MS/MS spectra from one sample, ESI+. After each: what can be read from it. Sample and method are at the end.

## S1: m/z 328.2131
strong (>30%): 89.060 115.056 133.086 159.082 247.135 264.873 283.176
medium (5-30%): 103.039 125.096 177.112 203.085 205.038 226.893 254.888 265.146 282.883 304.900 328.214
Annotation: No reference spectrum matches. No formula scored well. Small ions: 133.086 C6H13O3+, 125.096 C8H13O+, 103.039 C4H7O3+, 89.060 C4H9O2+. Possible markers: 133.086 (polyethylene glycol unit), 89.060 (polyethylene glycol unit). RT 0.8 min.

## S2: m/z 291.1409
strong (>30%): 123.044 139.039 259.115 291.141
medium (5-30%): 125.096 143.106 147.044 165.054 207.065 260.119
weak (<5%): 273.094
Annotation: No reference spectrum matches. Ranked ion formulas (unconfirmed): C11H24NaO7+ (score 0.26, explains 64%). Losses from the precursor: CH4O to 259.115. Small ions: 125.096 C8H13O+, 123.044 C7H7O2+. RT 0.9 min.

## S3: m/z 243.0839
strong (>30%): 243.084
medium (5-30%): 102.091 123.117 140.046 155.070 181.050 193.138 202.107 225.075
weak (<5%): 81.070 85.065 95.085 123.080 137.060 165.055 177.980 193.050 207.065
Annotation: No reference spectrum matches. No formula scored well. Small ions: 85.065 C5H9O+, 81.070 C6H9+. RT 0.9 min.

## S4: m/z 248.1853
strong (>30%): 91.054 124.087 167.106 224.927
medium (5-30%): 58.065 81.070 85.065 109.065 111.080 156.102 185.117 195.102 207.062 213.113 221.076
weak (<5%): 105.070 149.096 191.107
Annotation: Best ion formula, uncertain: C12H26NO4+. RT 1.0 min.

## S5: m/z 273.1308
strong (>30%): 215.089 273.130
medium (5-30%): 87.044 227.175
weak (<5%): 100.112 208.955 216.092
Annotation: Best ion formula, uncertain: C11H22NaO6+. This ion alone may not settle the call. (p = 0.59). RT 1.0 min.
Peaks: m/z 87.044 C4H7O2+ (C7H15NaO4 lost); m/z 215.089 C8H16NaO5+ (C3H6O lost); m/z 273.130 C11H22NaO6+ (precursor)

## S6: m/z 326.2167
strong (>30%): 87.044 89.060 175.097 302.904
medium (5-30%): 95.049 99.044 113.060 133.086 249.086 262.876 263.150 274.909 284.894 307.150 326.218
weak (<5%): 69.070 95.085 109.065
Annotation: C14H32NO7+; most likely C14H28O7 as [M+NH4]+. No structure assigned. (p = 0.87). RT 1.1 min.
Ranked candidates for C14H28O7 [M+NH4]+: CCOCCOCCOCCOCCOCCOC(C)=O, p=13%; CCOC(COCCOCCOCCOC(C)=O)OCC (in silico), p=4%; 21-Crown-7, C1COCCOCCOCCOCCOCCOCCO1, p=3%; something else, p=80%
Peaks: m/z 69.070 C5H9+; m/z 87.044 C4H7O2+; m/z 89.060 C4H9O2+; m/z 95.049 C6H7O+; m/z 95.085 C7H11+; m/z 99.044 C5H7O2+; m/z 109.065 C7H9O+; m/z 113.060 C6H9O2+; m/z 133.086 C6H13O3+ (C8H19NO4 lost); m/z 175.097 C8H15O4+ (C6H17NO3 lost); m/z 263.150 C12H23O6+ (C2H9NO lost); m/z 326.218 C14H32NO7+ (precursor)

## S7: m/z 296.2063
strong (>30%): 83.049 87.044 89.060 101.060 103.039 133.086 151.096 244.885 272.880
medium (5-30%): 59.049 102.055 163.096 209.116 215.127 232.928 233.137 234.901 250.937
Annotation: Best ion formula, uncertain: C13H30NO6+. (p = 0.78). RT 1.1 min.
Peaks: m/z 59.049 C3H7O+; m/z 83.049 C5H7O+; m/z 87.044 C4H7O2+; m/z 89.060 C4H9O2+; m/z 101.060 C5H9O2+ (C8H21NO4 lost); m/z 103.039 C4H7O3+ (C9H23NO3 lost); m/z 133.086 C6H13O3+ (C7H17NO3 lost); m/z 151.096 C6H15O4+ (C7H15NO2 lost); m/z 163.096 C7H15O4+ (C6H15NO2 lost); m/z 215.127 C11H19O4+ (C2H11NO2 lost); m/z 233.137 C11H21O5+ (C2H9NO lost)

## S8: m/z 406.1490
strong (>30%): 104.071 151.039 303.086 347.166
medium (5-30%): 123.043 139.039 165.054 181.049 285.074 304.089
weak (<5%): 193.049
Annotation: C20H24NO8+; most likely C20H23NO8 as [M+H]+. No structure assigned. (p = 0.75). RT 1.4 min.
Ranked candidates for C20H23NO8 [M+H]+: O=C(O)CCCNCc1c(O)cc(O)c2c1OC(c1ccc(O)c(O)c1)C(O)C2 (in silico), p=14%; something else, p=86%
Peaks: m/z 104.071 C4H10NO2+; m/z 123.043 C7H7O2+; m/z 139.039 C7H7O3+; m/z 151.039 C8H7O3+; m/z 165.054 C9H9O3+; m/z 181.049 C9H9O4+; m/z 193.049 C10H9O4+; m/z 303.086 C16H15O6+ (C4H9NO2 lost)

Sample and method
Source given for the study: built environment
Acquired on: Q Exactive
Study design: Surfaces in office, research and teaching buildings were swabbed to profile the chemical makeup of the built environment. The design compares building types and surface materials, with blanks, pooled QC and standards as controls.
Setting: office building
Extract: 50% ethanol
Surface location: building_door_handle
Method: C18 positive ESI Q Exactive Plus
Material: metal surface swab
Title: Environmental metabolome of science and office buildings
